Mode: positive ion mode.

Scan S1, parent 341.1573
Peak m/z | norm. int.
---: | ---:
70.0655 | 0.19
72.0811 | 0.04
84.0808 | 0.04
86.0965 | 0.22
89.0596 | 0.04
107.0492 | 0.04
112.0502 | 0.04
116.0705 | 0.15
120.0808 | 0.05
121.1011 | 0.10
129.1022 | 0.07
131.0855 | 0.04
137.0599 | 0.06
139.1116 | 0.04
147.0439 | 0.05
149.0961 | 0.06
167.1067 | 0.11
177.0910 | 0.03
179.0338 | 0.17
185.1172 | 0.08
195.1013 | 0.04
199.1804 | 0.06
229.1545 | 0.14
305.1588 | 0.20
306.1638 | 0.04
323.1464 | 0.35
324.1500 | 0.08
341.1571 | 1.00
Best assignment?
Neutral losses: H2O to 323.1464. Fragments with one fitting formula: 131.0855 C10H11+, 121.1011 C9H13+, 120.0808 C8H10N+, 116.0705 C5H10NO2+, 112.0502 C4H6N3O+, 89.0596 C4H9O2+, 86.0965 C5H12N+, 84.0808 C5H10N+, 72.0811 C4H10N+, 70.0655 C4H8N+. Possible markers: 86.0965 (leucine or isoleucine immonium), 70.0655 (proline immonium). Formula: undetermined. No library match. Observed at 133 s.

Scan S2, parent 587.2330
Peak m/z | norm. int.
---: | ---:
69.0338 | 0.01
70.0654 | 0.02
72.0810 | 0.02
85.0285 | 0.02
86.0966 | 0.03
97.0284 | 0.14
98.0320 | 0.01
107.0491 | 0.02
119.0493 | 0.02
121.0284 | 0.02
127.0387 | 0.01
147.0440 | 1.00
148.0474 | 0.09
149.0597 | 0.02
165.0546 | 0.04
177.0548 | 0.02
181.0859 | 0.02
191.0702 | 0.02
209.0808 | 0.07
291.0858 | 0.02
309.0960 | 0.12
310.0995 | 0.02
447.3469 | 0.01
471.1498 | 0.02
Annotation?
Best ion formula, uncertain: C27H39O14+. Estimated probability 0.61. Observed at 137 s.
Peak formulas, by exact mass: 97.0284 C5H5O2+ | 147.0440 C9H7O2+ | 209.0808 C11H13O4+ | 309.0960 C15H17O7+

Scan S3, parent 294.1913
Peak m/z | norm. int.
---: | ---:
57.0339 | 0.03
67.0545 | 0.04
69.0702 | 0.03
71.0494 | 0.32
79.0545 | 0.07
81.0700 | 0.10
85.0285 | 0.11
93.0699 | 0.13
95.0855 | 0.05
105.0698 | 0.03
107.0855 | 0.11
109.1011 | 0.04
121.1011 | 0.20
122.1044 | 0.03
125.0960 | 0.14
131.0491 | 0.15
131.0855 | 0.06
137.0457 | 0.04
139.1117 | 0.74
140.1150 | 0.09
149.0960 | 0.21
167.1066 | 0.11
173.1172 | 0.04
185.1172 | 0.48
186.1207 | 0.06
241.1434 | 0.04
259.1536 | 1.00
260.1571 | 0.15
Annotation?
A weak lead: MG 10:1;O2, C13H24O6, [M+NH4]+. Estimated probability 0.63. Observed at 148 s.
Peak formulas, by exact mass: 67.0545 C5H7+ | 71.0494 C4H7O+ | 79.0545 C6H7+ | 81.0700 C6H9+ | 85.0285 C4H5O2+ | 93.0699 C7H9+ | 95.0855 C7H11+ | 107.0855 C8H11+ | 121.1011 C9H13+ | 125.0960 C8H13O+ | 131.0491 C9H7O+ | 131.0855 C10H11+ | 139.1117 C9H15O+ | 149.0960 C10H13O+ | 167.1066 C10H15O2+ | 173.1172 C9H17O3+ | 185.1172 C10H17O3+ | 241.1434 C13H21O4+ | 259.1536 C13H23O5+

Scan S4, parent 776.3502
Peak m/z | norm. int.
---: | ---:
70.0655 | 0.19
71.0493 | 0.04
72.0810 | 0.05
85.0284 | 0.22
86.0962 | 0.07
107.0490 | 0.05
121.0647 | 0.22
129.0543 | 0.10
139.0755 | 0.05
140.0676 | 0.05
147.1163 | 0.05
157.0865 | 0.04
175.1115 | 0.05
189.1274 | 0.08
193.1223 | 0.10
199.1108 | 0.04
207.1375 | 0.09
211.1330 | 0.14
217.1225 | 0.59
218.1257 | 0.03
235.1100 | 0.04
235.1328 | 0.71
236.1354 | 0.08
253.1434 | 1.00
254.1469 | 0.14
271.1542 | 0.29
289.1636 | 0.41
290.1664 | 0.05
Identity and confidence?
Fragments with one fitting formula: 147.1163 C11H15+, 86.0962 C5H12N+, 85.0284 C4H5O2+, 72.0810 C4H10N+, 70.0655 C4H8N+. Possible markers: 70.0655 (proline immonium). Formula: undetermined. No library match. Observed at 135 s.

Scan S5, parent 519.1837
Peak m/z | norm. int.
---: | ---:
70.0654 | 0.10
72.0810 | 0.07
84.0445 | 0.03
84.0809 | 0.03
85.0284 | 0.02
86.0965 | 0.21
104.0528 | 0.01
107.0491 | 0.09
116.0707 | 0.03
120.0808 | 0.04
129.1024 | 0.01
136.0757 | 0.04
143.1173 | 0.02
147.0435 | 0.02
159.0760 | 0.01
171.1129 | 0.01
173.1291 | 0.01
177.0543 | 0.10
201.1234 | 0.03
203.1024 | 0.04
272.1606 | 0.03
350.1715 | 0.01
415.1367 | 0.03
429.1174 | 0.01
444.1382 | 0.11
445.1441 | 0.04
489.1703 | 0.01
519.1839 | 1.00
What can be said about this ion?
Fragments with one fitting formula: 159.0760 C6H11N2O3+, 120.0808 C8H10N+, 116.0707 C5H10NO2+, 86.0965 C5H12N+, 85.0284 C4H5O2+, 84.0809 C5H10N+, 84.0445 C4H6NO+, 72.0810 C4H10N+, 70.0654 C4H8N+. Possible markers: 120.0808 (phenylalanine immonium), 86.0965 (leucine or isoleucine immonium), 70.0654 (proline immonium). Formula: undetermined. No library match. Observed at 130 s.

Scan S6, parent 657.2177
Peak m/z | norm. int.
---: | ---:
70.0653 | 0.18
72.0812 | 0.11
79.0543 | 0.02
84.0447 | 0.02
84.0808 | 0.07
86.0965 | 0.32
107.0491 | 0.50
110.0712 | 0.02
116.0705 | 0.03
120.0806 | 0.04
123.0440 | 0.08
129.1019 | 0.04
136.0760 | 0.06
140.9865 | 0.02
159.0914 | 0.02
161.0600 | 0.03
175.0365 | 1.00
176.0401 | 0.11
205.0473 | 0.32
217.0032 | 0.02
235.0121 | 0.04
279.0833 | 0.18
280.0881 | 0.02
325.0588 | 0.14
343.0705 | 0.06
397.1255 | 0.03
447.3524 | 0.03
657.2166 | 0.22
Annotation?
Fragments with one fitting formula: 136.0760 C8H10NO+, 86.0965 C5H12N+, 84.0808 C5H10N+, 72.0812 C4H10N+, 70.0653 C4H8N+. Possible markers: 86.0965 (leucine or isoleucine immonium), 70.0653 (proline immonium). Formula: undetermined. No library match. Observed at 144 s.

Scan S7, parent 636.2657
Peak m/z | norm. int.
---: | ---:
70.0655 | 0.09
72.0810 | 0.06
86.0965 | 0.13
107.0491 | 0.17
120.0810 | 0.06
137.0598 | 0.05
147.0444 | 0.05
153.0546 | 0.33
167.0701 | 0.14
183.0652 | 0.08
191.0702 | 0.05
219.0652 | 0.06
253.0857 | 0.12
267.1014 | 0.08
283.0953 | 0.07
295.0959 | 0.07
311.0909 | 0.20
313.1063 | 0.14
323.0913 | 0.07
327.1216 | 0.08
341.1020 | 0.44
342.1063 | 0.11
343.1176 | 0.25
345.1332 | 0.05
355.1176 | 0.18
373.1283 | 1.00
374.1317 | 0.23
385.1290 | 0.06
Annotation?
Tentatively COc1cc(C(O)C(CO)Oc2c(OC)cc(C3Oc4c(OC)cc(C(O)C(O)CO)cc4C3CO)cc2OC)ccc1O or a related isomer (C31H38O13, [M+NH4]+). Estimated probability 0.52. Observed at 151 s.
Peak formulas, by exact mass: 107.0491 C7H7O+ | 137.0598 C8H9O2+ | 147.0444 C9H7O2+ | 153.0546 C8H9O3+ | 167.0701 C9H11O3+ | 183.0652 C9H11O4+ | 191.0702 C11H11O3+ | 219.0652 C12H11O4+ | 253.0857 C16H13O3+ | 267.1014 C17H15O3+ | 283.0953 C17H15O4+ | 295.0959 C18H15O4+ | 311.0909 C18H15O5+ | 313.1063 C18H17O5+ | 323.0913 C19H15O5+ | 327.1216 C19H19O5+ | 341.1020 C19H17O6+ | 343.1176 C19H19O6+ | 345.1332 C19H21O6+ | 355.1176 C20H19O6+ | 373.1283 C20H21O7+ | 385.1290 C21H21O7+
Candidates for C31H38O13 [M+NH4]+, with the chance of each: COc1cc(C(O)C(CO)Oc2c(OC)cc(C3Oc4c(OC)cc(C(O)C(O)CO)cc4C3CO)cc2OC)ccc1O (0.32) | not listed (0.68)

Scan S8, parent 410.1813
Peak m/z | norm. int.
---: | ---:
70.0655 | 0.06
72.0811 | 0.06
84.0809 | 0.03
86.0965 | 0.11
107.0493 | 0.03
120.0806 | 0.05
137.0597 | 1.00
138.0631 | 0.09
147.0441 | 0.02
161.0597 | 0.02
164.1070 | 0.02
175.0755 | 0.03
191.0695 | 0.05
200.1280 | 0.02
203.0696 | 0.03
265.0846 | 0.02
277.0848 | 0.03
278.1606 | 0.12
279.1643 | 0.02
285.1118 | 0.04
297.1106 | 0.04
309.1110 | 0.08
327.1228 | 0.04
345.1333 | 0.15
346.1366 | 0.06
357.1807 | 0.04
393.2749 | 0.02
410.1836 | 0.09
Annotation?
C20H28NO8+; most likely C20H24O8 as [M+NH4]+. No structure assigned. Estimated probability 0.90. Observed at 136 s.
Peak formulas, by exact mass: 137.0597 C8H9O2+ | 191.0695 C11H11O3+ | 278.1606 C12H24NO6+ | 285.1118 C17H17O4+ | 309.1110 C19H17O4+ | 327.1228 C19H19O5+ | 345.1333 C19H21O6+ | 410.1836 C20H28NO8+ precursor
Candidates for C20H24O8 [M+NH4]+, with the chance of each: Massoniresinol, COc1cc(CC2(O)COC(c3ccc(O)c(OC)c3)C2(O)CO)ccc1O (0.09) | COc1cc(C2Oc3c(OC)cc(C(O)C(O)CO)cc3C2CO)ccc1O (0.06) | not listed (0.85)

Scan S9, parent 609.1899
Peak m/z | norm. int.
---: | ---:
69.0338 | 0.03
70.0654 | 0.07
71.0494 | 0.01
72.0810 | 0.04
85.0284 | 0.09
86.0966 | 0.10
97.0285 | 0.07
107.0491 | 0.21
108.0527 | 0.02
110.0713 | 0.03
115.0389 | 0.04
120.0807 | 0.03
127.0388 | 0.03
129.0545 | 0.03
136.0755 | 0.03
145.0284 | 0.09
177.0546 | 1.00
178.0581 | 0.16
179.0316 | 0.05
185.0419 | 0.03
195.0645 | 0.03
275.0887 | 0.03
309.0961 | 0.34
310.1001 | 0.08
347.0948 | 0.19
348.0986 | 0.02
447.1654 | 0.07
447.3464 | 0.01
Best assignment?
Fragments with one fitting formula: 86.0966 C5H12N+, 85.0284 C4H5O2+, 70.0654 C4H8N+. Formula: undetermined. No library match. Observed at 136 s.

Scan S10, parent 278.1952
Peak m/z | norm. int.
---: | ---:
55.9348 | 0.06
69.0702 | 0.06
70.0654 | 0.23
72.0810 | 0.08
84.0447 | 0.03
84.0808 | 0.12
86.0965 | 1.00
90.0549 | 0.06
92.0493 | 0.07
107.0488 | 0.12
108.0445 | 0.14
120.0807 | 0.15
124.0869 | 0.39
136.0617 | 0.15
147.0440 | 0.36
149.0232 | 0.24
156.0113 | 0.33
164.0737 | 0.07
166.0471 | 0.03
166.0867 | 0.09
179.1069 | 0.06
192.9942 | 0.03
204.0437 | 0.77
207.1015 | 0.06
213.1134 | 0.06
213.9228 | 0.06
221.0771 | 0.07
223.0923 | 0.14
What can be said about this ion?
Fragments with one fitting formula: 120.0807 C8H10N+, 92.0493 C6H6N+, 90.0549 C3H8NO2+, 86.0965 C5H12N+, 84.0808 C5H10N+, 72.0810 C4H10N+, 70.0654 C4H8N+, 69.0702 C5H9+. Possible markers: 120.0807 (phenylalanine immonium), 86.0965 (leucine or isoleucine immonium), 70.0654 (proline immonium). Formula: undetermined. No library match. Observed at 131 s.

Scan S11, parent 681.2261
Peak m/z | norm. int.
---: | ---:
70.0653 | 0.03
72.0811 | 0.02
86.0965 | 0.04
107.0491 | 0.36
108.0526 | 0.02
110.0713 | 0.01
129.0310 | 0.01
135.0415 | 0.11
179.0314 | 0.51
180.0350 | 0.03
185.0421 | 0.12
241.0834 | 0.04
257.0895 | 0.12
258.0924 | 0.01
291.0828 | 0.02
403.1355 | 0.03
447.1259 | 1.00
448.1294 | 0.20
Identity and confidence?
Tentative formulas, best first: C32H38N2NaO13+, score 0.08. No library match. Observed at 145 s.

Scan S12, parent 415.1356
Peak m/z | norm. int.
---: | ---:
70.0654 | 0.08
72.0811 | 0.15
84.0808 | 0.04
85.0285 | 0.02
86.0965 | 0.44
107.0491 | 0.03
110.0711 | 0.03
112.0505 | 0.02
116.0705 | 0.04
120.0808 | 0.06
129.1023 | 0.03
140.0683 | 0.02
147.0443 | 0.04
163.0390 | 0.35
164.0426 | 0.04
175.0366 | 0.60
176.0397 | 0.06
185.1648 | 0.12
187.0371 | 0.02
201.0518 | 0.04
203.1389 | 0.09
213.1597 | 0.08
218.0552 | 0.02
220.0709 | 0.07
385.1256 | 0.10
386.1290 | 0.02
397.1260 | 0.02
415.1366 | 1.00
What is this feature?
Neutral losses: CH2O to 385.1256. Fragments with one fitting formula: 120.0808 C8H10N+, 116.0705 C5H10NO2+, 86.0965 C5H12N+, 84.0808 C5H10N+, 72.0811 C4H10N+, 70.0654 C4H8N+. Possible markers: 86.0965 (leucine or isoleucine immonium). Tentative formulas, best first: C18H27N2O5S2+, score 0.10. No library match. Observed at 135 s.

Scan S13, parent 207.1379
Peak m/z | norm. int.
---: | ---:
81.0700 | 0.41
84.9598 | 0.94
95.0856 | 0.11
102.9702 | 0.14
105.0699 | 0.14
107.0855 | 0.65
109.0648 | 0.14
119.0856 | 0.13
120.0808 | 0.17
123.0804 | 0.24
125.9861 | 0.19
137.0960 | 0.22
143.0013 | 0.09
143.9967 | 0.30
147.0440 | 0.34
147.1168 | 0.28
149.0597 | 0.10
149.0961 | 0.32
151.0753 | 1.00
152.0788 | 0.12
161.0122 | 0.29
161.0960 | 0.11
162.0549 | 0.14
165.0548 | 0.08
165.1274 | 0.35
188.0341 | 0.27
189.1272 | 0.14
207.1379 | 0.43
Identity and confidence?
Neutral losses: H2O to 189.1272, C2H2O to 165.1274, C4H8 to 151.0753, C2H4O2 to 147.1168. Fragments with one fitting formula: 147.1168 C11H15+, 119.0856 C9H11+, 107.0855 C8H11+, 105.0699 C8H9+, 95.0856 C7H11+, 81.0700 C6H9+. Formula: undetermined. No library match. Observed at 137 s.

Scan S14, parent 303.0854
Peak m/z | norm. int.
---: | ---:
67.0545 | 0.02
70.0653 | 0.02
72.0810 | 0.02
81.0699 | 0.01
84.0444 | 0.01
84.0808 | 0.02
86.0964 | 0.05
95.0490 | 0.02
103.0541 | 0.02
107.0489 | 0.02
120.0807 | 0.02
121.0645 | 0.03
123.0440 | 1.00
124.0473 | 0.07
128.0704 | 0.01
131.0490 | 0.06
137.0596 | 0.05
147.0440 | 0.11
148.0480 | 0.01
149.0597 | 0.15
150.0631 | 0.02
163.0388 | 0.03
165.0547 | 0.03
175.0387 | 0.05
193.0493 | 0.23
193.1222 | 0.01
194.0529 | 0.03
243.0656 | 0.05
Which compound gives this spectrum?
C16H15O6+; most likely C16H14O6 as [M+H]+. No structure assigned. Estimated probability 0.89. Observed at 143 s.
Peak formulas, by exact mass: 123.0440 C7H7O2+ | 131.0490 C9H7O+ | 137.0596 C8H9O2+ | 147.0440 C9H7O2+ | 149.0597 C9H9O2+ | 175.0387 C10H7O3+ | 193.0493 C10H9O4+ | 243.0656 C14H11O4+

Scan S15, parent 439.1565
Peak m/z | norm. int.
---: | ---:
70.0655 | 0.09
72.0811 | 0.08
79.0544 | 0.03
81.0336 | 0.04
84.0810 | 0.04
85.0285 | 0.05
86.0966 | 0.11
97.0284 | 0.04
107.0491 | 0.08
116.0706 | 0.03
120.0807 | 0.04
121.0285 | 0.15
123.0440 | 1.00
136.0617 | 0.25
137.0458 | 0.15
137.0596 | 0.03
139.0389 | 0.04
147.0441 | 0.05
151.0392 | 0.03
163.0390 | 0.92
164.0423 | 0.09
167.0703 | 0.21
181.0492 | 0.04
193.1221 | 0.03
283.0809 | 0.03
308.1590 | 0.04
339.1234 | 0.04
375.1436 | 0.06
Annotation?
Fragments with one fitting formula: 86.0966 C5H12N+, 72.0811 C4H10N+, 70.0655 C4H8N+. Formula: undetermined. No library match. Observed at 138 s.

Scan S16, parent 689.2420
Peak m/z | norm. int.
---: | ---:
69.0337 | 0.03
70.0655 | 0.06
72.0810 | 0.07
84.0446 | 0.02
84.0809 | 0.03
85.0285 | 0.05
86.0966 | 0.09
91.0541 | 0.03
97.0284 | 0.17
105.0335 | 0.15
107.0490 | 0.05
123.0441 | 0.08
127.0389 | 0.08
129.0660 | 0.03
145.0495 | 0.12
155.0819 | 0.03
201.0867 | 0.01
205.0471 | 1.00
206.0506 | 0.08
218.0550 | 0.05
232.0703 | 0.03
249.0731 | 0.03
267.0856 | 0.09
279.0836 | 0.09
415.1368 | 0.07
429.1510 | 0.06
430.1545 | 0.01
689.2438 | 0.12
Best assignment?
Fragments with one fitting formula: 86.0966 C5H12N+, 85.0285 C4H5O2+, 72.0810 C4H10N+, 70.0655 C4H8N+. Tentative formulas, best first: C38H38N2NaO9+, score 0.15. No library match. Observed at 139 s.

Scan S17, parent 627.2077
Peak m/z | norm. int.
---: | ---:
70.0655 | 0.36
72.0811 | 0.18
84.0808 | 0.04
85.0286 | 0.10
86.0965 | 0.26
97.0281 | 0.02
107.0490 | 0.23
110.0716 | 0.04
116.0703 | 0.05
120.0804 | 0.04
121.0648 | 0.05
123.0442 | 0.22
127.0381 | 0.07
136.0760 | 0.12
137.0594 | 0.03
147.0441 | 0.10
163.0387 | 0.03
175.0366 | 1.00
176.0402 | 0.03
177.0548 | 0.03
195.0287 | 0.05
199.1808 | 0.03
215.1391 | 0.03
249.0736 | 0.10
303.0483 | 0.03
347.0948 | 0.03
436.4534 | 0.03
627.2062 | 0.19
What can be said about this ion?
Fragments with one fitting formula: 136.0760 C8H10NO+, 116.0703 C5H10NO2+, 86.0965 C5H12N+, 85.0286 C4H5O2+, 72.0811 C4H10N+, 70.0655 C4H8N+. Possible markers: 86.0965 (leucine or isoleucine immonium), 70.0655 (proline immonium). Formula: undetermined. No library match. Observed at 136 s.

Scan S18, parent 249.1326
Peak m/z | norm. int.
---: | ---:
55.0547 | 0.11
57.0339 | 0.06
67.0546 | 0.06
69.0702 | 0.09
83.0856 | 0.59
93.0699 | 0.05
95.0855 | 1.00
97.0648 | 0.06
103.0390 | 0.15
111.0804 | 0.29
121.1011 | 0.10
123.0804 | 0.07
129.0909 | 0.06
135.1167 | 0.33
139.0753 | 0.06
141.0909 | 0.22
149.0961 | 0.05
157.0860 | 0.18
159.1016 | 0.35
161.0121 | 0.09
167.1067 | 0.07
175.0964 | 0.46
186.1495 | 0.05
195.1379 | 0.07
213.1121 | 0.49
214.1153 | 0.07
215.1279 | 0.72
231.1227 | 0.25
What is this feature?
A weak lead: MG 8:1;O2, C11H20O6, [M+H]+. Estimated probability 0.67. Observed at 135 s.
Peak formulas, by exact mass: 55.0547 C4H7+ | 57.0339 C3H5O+ | 67.0546 C5H7+ | 69.0702 C5H9+ | 83.0856 C6H11+ | 93.0699 C7H9+ | 95.0855 C7H11+ | 97.0648 C6H9O+ | 103.0390 C4H7O3+ | 111.0804 C7H11O+ | 121.1011 C9H13+ | 123.0804 C8H11O+ | 129.0909 C7H13O2+ | 135.1167 C10H15+ | 139.0753 C8H11O2+ | 141.0909 C8H13O2+ | 149.0961 C10H13O+ | 157.0860 C8H13O3+ | 159.1016 C8H15O3+ | 167.1067 C10H15O2+ | 175.0964 C8H15O4+ | 213.1121 C11H17O4+ | 231.1227 C11H19O5+

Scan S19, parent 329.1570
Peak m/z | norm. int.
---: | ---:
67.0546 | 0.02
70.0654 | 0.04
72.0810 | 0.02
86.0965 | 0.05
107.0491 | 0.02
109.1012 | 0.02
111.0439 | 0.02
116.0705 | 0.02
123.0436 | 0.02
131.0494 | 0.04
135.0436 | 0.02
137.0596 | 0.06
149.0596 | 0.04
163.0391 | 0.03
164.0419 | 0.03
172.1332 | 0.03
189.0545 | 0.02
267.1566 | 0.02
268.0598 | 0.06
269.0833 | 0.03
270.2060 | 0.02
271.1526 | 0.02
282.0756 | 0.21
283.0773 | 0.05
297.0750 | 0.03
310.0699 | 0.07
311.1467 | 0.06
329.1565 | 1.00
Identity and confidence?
Neutral losses: H2O to 311.1467. Fragments with one fitting formula: 116.0705 C5H10NO2+, 109.1012 C8H13+, 86.0965 C5H12N+, 72.0810 C4H10N+, 70.0654 C4H8N+, 67.0546 C5H7+. Possible markers: 86.0965 (leucine or isoleucine immonium), 70.0654 (proline immonium). Formula: undetermined. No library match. Observed at 151 s.

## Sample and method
Species: Mus musculus
MS platform: Q Exactive
Preparation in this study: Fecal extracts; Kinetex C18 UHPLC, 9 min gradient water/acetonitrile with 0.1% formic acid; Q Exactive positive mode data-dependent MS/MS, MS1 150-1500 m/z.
Method: C18 UHPLC, Q Exactive, positive mode
Material: feces
Strain: C57BL/6N
Data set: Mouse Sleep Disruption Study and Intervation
Keywords: Sleep Disruption
MassIVE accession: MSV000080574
